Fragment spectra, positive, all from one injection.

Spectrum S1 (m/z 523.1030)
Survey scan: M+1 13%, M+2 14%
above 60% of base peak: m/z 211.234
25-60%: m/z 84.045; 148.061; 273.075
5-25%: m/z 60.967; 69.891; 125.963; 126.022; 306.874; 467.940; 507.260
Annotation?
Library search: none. Formula: undetermined. Retention time: 11.3 min.

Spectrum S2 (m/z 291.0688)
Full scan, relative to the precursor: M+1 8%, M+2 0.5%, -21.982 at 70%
above 60% of base peak: m/z 159.028 [C5H4N4NaO+ (loss of C5H8O4)]
5-25%: m/z 215.216; 291.070 [C10H12N4NaO5+ precursor]
below 5%: m/z 50.965; 58.926; 60.967; 62.978; 69.894; 89.057; 121.880; 134.001; 223.132; 269.211
Annotation?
[M+Na]+ of C10H12N4O5; a weak lead is Inosine, O=c1nc[nH]c2c1ncn2C1OC(CO)C(O)C1O or something close to it. Retention time: 7.6 min.
Ranked candidates for C10H12N4O5 [M+Na]+: Inosine, O=c1nc[nH]c2c1ncn2C1OC(CO)C(O)C1O, p=34%; something else, p=66%

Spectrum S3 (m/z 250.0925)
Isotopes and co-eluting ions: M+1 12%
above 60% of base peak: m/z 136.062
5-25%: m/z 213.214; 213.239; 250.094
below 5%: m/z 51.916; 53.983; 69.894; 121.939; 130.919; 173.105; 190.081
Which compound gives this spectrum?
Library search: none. Formula: undetermined. Retention time: 4.6 min.

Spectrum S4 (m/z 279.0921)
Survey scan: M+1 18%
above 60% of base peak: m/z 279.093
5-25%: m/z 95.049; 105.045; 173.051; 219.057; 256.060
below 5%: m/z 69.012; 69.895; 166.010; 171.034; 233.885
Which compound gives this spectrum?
Best ion formula, uncertain: C18H16OP+. The call may need more than this one scan. Retention time: 3.0 min.

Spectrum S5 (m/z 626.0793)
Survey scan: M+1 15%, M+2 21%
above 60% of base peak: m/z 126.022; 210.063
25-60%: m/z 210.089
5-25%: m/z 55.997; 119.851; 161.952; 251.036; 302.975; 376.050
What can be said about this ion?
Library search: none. Ranked ion formulas (unconfirmed): C17H30N3O16P2S+, score 0.23. Retention time: 11.3 min.

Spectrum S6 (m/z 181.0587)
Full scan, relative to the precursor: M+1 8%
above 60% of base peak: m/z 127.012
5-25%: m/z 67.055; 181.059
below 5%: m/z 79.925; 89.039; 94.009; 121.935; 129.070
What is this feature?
Composition C11H12Cl+; not identified further. What was isolated is the M+2 isotope of that ion. Retention time: 3.1 min.

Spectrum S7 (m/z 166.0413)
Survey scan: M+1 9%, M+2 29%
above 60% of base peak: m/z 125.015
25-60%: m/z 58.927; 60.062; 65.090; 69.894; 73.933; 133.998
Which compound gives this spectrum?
Composition C9H9ClN+; not identified further. This ion alone may not settle the call. Much of the strong signal is not assigned to this ion. Retention time: 3.1 min.

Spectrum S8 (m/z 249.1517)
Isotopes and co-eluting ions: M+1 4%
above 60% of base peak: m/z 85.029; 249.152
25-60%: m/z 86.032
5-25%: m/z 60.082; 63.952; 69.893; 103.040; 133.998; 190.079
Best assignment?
A weak lead: CAR 4:0;O, C11H21NO5, [M+H]+. What was isolated is the M+1 isotope of that ion. Retention time: 9.8 min.

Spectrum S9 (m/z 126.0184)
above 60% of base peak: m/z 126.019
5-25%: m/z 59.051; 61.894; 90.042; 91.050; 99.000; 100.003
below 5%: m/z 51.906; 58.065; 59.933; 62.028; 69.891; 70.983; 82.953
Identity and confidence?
Best ion formula, uncertain: C7H6Cl+. What was isolated is the M+1 isotope of that ion. Retention time: 3.1 min.

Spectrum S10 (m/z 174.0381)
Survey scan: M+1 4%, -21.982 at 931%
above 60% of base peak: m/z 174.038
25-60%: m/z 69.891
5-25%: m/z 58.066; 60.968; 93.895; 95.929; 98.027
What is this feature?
Composition C5H5N5NaO+; not identified further. This ion alone may not settle the call. Much of the strong signal is not assigned to this ion. Retention time: 8.5 min.

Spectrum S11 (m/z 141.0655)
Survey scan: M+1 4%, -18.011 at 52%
above 60% of base peak: m/z 81.045 [C4H5N2+ (loss of C2H4O2)]; 123.055 [C6H7N2O+ (loss of H2O)]
25-60%: m/z 95.061 [C5H7N2+ (loss of CH2O2)]
5-25%: m/z 53.062; 58.927; 61.893; 69.894; 69.920; 133.993; 141.066 [C6H9N2O2+ precursor]
Which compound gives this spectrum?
[M+H]+ of C6H8N2O2; best candidate, uncertain: imidazole propionate, O=C(O)CCc1c[nH]cn1. Class: Azoles. Retention time: 9.0 min.
Ranked candidates for C6H8N2O2 [M+H]+: imidazole propionate, O=C(O)CCc1c[nH]cn1, p=51%; 2-(1,2-dihydropyrazin-2-yl)acetic acid, O=C(O)CC1C=NC=CN1, p=5%; something else, p=44%

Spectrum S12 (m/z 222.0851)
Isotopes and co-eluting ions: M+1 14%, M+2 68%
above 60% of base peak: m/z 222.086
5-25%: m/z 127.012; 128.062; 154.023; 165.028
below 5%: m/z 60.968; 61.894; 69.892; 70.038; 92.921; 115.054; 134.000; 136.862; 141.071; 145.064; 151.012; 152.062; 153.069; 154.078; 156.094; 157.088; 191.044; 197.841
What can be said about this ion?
Composition C13H15ClN+; not identified further. What was isolated is the M+2 isotope of that ion. Retention time: 3.1 min.

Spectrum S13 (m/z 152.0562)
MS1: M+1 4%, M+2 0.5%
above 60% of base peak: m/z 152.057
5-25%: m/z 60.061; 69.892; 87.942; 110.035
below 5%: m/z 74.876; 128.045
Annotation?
Best ion formula, uncertain: C5H6N5O+. Retention time: 9.7 min.

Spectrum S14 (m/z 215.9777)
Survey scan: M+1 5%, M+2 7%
above 60% of base peak: m/z 215.978 [C7H6NO3S2+ precursor]
25-60%: m/z 134.006 [C7H4NS+ (loss of H2O3S)]
5-25%: m/z 59.934; 60.062; 62.090; 63.024 [C5H3+ (loss of C2H3NO3S2)]; 65.090; 90.035 [C6H4N+ (loss of CH2O3S2)]; 152.017 [C7H6NOS+ (loss of O2S)]; 159.821; 169.973 [C6H4NOS2+ (loss of CH2O2)]; 214.153
Which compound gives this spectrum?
[M+H]+ of C7H5NO3S2; best candidate, uncertain: 2-Benzothiazolesulfonic acid, O=S(=O)(O)c1nc2ccccc2s1. Retention time: 3.4 min.
Ranked candidates for C7H5NO3S2 [M+H]+: 2-Benzothiazolesulfonic acid, O=S(=O)(O)c1nc2ccccc2s1, p=67%; something else, p=33%

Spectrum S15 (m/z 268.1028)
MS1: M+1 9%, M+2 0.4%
above 60% of base peak: m/z 136.062 [C5H6N5+ protonated adenine]
5-25%: m/z 268.104 [C10H14N5O4+ precursor]
below 5%: m/z 119.035; 137.045
What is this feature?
Likely Adenosine, Nc1ncnc2c1ncn2C1OC(CO)C(O)C1O (C10H13N5O4, [M+H]+). Class: Purine nucleosides. Retention time: 5.8 min.
Ranked candidates for C10H13N5O4 [M+H]+: Adenosine, Nc1ncnc2c1ncn2C1OC(CO)C(O)C1O, p=84%; something else, p=16%

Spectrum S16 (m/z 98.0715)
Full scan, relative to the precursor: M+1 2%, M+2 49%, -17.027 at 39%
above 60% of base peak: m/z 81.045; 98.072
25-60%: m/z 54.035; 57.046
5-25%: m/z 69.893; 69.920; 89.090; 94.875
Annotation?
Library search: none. Formula: undetermined. Precursor loses NH3 to 81.045. Retention time: 0.9 min.

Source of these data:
Source: Mus musculus
Instrument: Thermo Q Exactive Orbitrap
Preparation in this study: Retinas extracted in 80% methanol with isotope-labelled amino acid standards, bead homogenized, dried, reconstituted in water. Z-HILIC/pHILIC column, pH 9 gradient, Q Exactive Orbitrap with polarity switching.
Treatment: vehicle (PBS)
Material: retina
Time: postnatal day 17
Health: oxygen-induced retinopathy
Strain: C57BL/6J
Title: Exogenous L-serine supply protects against retinopathy of prematurity in a murine model
Accession: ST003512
